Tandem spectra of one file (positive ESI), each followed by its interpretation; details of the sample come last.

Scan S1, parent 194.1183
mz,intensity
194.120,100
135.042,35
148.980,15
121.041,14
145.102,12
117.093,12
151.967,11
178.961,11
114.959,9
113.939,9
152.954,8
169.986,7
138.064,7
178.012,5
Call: Ion formula probably C11H16NO2+. A better scan would help confirm this. RT 241 s.

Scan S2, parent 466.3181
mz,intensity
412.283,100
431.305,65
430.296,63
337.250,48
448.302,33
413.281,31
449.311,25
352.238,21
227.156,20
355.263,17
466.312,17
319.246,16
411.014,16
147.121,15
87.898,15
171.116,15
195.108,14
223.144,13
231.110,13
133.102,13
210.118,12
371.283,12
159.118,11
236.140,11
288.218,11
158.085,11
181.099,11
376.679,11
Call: Ion formula C26H44NO6+; adduct and structure open. RT 242 s.

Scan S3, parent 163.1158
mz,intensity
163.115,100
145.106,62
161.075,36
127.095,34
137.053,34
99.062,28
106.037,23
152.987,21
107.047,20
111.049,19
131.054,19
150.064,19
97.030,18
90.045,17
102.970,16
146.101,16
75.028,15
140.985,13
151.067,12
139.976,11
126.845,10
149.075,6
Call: Ion formula probably C8H19OS+. A better scan would help confirm this. Much of the strong signal is not assigned to this ion. RT 245 s.

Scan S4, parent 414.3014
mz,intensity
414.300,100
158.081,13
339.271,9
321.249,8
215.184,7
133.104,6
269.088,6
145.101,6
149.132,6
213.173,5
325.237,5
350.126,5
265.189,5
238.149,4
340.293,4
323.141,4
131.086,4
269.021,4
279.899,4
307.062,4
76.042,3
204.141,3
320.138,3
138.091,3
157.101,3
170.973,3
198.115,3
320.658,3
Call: Ion formula probably C26H40NO3+. RT 246 s.

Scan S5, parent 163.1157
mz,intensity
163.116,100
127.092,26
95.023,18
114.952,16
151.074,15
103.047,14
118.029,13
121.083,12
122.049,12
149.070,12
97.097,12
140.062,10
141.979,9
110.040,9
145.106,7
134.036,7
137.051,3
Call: Ion formula probably C8H19OS+. A better scan would help confirm this. RT 246 s.

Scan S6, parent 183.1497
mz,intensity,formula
156.138,100,C9H18NO+ (loss of HCN)
183.149,73,C10H19N2O+ precursor
141.960,33,
159.972,24,
157.142,14,
143.006,13,
156.115,11,
85.065,8,C5H9O+ (loss of C5H10N2)
84.961,8,
100.934,8,
130.067,7,
98.996,7,
144.003,6,
133.069,6,
139.075,5,
140.952,5,
90.948,5,
177.957,5,
124.079,5,
125.965,5,
174.973,5,
114.964,4,
97.964,4,
113.057,4,
167.107,4,
165.057,4,
121.970,3,
146.937,3,
Call: Ion C10H19N2O+, likely [M+H]+ of C10H18N2O; structure open. A better scan would help confirm this. RT 248 s.

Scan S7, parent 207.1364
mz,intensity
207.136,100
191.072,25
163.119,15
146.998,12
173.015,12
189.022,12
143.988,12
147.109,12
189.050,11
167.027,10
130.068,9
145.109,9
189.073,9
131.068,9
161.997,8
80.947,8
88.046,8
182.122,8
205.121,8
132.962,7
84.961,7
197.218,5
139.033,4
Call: Ion formula probably C11H20NaO2+. Another ion of the same compound would help confirm this. RT 248 s.

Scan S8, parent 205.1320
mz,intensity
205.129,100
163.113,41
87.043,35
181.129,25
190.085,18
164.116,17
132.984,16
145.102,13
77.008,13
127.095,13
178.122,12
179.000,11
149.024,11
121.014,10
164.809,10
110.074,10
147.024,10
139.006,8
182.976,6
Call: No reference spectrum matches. No formula scored well. Neutral losses: HCN to 178.122. RT 249 s.

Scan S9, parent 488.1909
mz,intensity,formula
488.191,100,C24H27N5NaO5+ precursor
300.148,19,
328.153,17,
207.093,17,C14H11N2+
432.192,17,C23H27N3NaO4+ (loss of CN2O)
318.160,6,
433.194,6,
235.096,5,
460.183,5,
301.151,5,
155.033,4,C6H4N4Na+
285.138,3,C18H18N2Na+
208.098,2,
180.082,2,C13H10N+
271.132,2,
178.077,2,
179.082,2,C9H11N2O2+
329.160,2,
461.186,2,
229.073,2,
374.173,1,
360.127,1,C23H14N5+ (loss of CH13NaO5)
190.067,1,
362.123,1,C17H17N5NaO3+ (loss of C7H10O2)
304.132,1,C18H19NNaO2+ (loss of C6H8N4O3)
319.167,1,
314.177,1,C19H24NO3+ (loss of C5H3N4NaO2)
206.072,1,C13H8N3+
Call: Ion C24H27N5NaO5+, likely [M+Na]+ of C24H27N5O5; structure open. Another ion of the same compound would help confirm this. RT 251 s.

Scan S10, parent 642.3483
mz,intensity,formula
430.296,100,C26H40NO4+
466.318,86,C26H44NO6+ (loss of C6H8O6)
448.305,74,
412.285,55,C26H38NO3+
337.254,36,C24H33O+
431.300,35,
467.324,26,
319.245,26,
355.267,19,
449.307,17,
413.287,17,
338.256,11,
213.166,10,C16H21+
229.158,9,C16H21O+
227.182,9,
243.171,9,
320.243,9,C16H34NO5+
356.270,9,
432.299,8,
133.102,8,C10H13+
145.103,7,
161.130,7,
135.117,7,C10H15+
278.173,6,
173.130,6,
223.151,6,
76.039,6,C2H6NO2+
414.298,6,
Call: Tentatively CC(CCC(=O)NCC(=O)O)C1CCC2C3C(O)CC4CC(OC5OC(C(=O)O)C(O)C(O)C5O)CCC4(C)C3CC(O)C12C or a related isomer (C32H51NO12, [M+H]+). Likely class: Steroids and steroid derivatives. RT 253 s.
Ranked candidates for C32H51NO12 [M+H]+: CC(CCC(=O)NCC(=O)O)C1CCC2C3C(O)CC4CC(OC5OC(C(=O)O)C(O)C(O)C5O)CCC4(C)C3CC(O)C12C 27%; CC(CCC(=O)NCC(=O)O)C1CCC2C3CCC4CC(OC5OC(C(=O)O)C(O)C(O)C5O)CC(O)C4(C)C3CC(O)C12C 8%; something else 65%

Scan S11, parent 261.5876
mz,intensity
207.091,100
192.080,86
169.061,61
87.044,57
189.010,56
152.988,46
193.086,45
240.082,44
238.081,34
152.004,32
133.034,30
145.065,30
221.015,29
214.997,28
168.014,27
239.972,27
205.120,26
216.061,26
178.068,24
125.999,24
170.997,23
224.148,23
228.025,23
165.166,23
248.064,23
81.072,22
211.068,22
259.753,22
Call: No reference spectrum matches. No formula scored well. RT 253 s.

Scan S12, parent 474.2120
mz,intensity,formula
474.213,100,C24H29N5NaO4+ precursor
207.092,35,C14H11N2+
328.150,19,
300.147,16,
456.206,14,
285.137,12,
446.204,11,
346.152,8,
301.152,7,
179.085,5,
271.130,5,
178.075,4,
141.051,4,
272.143,4,
356.148,4,C19H19N5NaO+ (loss of C5H10O3)
208.093,4,
329.164,4,
375.160,3,
190.066,3,C14H8N+
235.101,3,
206.084,3,
374.157,3,
180.084,2,
191.071,2,C11H11O3+
240.125,2,
471.273,2,
160.980,2,
368.957,2,
Call: Tentatively Valeryl-4-hydroxyvalsartan, CC(O)CCC(=O)N(Cc1ccc(-c2ccccc2-c2nn[nH]n2)cc1)C(C(=O)O)C(C)C (C24H29N5O4, [M+Na]+). Likely class: Carboxylic acids and derivatives. RT 255 s.
Ranked candidates for C24H29N5O4 [M+Na]+: Valeryl-4-hydroxyvalsartan, CC(O)CCC(=O)N(Cc1ccc(-c2ccccc2-c2nn[nH]n2)cc1)C(C(=O)O)C(C)C 69%; something else 31%

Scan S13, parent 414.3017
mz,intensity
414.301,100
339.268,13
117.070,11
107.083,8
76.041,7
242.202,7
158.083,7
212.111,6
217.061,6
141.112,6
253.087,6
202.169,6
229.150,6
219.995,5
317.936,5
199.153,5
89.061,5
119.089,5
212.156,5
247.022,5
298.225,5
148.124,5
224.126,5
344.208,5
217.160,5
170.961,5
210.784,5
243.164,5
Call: Ion formula probably C26H40NO3+. RT 255 s.

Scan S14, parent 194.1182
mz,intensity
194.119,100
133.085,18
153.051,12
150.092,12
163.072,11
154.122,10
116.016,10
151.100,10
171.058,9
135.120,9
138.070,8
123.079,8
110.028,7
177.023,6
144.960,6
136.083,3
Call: Ion C11H16NO2+, likely [M+H]+ of C11H15NO2; structure open. RT 256 s.

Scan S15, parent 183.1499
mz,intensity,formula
156.139,100,C9H18NO+ (loss of HCN)
183.150,81,C10H19N2O+ precursor
159.971,36,
113.966,23,
88.933,12,
141.956,11,
157.144,11,
107.880,8,
152.065,8,
128.982,8,
164.035,8,
128.139,7,
98.968,7,
157.129,7,
160.827,7,
180.017,7,
84.959,7,
159.896,7,
166.103,7,
169.950,7,
177.979,7,
124.049,6,
100.074,6,
160.970,6,
179.024,6,
167.105,5,
125.032,5,
141.007,5,
Call: Ion formula probably C10H19N2O+. RT 256 s.

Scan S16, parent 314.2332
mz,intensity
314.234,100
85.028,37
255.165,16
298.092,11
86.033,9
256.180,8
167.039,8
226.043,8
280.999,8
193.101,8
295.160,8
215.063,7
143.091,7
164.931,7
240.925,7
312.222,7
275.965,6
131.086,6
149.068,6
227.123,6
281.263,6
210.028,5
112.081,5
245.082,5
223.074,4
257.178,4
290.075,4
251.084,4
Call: Ion formula probably C17H32NO4+. RT 257 s.

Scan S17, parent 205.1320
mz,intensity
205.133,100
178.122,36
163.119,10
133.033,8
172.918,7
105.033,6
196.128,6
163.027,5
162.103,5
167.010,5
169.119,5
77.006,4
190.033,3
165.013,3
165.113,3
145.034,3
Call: Ion formula C10H18N2NaO+; adduct and structure open. Another ion of the same compound would help confirm this. RT 257 s.

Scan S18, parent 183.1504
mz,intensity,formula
156.138,100,C9H18NO+ (loss of HCN)
183.150,81,C10H19N2O+ precursor
159.970,37,
141.958,25,
81.070,9,C6H9+ (loss of C4H10N2O)
166.032,8,
96.996,7,
165.133,7,
165.058,7,
83.086,7,C6H11+ (loss of C4H8N2O)
138.099,7,
154.821,7,
160.075,7,
142.964,6,
167.130,6,
179.063,6,
156.110,6,
127.021,5,
135.952,5,
148.975,5,
116.973,5,
162.010,5,
156.966,5,
158.967,5,
121.104,4,
152.080,4,
84.959,4,
131.083,4,
Call: Ion C10H19N2O+, likely [M+H]+ of C10H18N2O; structure open. A better scan would help confirm this. RT 258 s.

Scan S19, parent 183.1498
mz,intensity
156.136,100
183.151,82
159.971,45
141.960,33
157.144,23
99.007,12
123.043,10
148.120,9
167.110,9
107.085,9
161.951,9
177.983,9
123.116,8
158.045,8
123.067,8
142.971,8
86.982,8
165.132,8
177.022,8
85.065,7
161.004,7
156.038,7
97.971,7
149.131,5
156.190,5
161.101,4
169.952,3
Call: Ion formula C10H19N2O+; adduct and structure open. A better scan would help confirm this. Much of the strong signal is not assigned to this ion. RT 261 s.

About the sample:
Source: Homo sapiens
Acquired on: maXis 4G
Preparation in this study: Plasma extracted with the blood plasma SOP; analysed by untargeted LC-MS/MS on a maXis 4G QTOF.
Material: blood plasma
Clinical group: liver cirrhosis
Title: Nobel twin study blood plasma
